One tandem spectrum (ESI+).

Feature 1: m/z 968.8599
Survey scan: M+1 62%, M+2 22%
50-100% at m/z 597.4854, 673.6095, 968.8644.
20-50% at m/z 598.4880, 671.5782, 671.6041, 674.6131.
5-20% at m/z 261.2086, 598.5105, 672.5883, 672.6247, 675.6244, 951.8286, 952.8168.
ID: Composition C62H114NO6+; not identified further. A better scan would help confirm this. Estimated probability 0.95. It comes off at 9.9 min. Collision energy 20.
Peak assignments: 968.8644 precursor; 673.6095 C44H81O4+; 597.4854 C39H65O4+; 261.2086 C17H27NO+•

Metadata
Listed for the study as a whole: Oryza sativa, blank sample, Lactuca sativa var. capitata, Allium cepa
Instrument: Waters Xevo G2 Q-Tof
This injection: bio material: MAFF:JP27603; biomaterial provider: NARO Genebank; cultivar: Masshokutou
Title: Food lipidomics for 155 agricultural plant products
